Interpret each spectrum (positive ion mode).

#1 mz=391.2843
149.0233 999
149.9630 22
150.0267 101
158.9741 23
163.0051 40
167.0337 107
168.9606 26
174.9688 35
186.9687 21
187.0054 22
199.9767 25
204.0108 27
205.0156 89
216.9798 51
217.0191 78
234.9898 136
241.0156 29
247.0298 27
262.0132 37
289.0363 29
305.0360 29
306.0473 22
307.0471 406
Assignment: Assigned ions: 167.0337 C8H7O4+, 149.0233 C8H5O3+. C24H39O4+; most likely C24H38O4 as [M+H]+. No structure assigned. Estimated probability 0.90. Retention time: 42 s.

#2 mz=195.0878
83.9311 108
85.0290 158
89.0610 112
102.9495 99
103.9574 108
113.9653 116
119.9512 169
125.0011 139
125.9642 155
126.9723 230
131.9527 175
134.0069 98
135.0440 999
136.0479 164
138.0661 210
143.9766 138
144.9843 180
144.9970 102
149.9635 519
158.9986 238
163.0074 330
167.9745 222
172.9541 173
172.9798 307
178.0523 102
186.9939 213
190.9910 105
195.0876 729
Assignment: Assigned ions: 138.0661 C6H8N3O+, 85.0290 C4H5O2+. Tentative composition C8H11N4O2+. Retention time: 31 s.

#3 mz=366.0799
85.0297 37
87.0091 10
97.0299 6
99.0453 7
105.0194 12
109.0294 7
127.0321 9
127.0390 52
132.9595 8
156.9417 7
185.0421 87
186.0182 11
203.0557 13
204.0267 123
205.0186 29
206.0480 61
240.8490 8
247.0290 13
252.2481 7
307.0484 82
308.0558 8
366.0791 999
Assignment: Neutral losses: C6H10O5 to 204.0267. Main product ions: 204.0267 C8H7NNaO4+, 185.0421 C6H10NaO5+, 127.0390 C6H7O3+. C14H17NNaO9+; most likely C14H17NO9 as [M+Na]+. No structure assigned. Estimated probability 0.84. Retention time: 45 s.
Candidates for C14H17NO9 [M+Na]+, with the chance of each: DIBOA + O-Hex, O=C1C(OC2OC(CO)C(O)C(O)C2O)Oc2ccccc2N1O 17%; O=C1C(O)Oc2ccccc2N1OC1OC(CO)C(O)C(O)C1O 10%; something else 73%

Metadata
Organism or sample type: Zea mays
MS platform: Q-Exactive
Study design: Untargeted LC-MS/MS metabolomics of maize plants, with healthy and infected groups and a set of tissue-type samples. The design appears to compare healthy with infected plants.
This injection: method: Q-Exactive LC-MS/MS
Dataset: 3D-Maize I
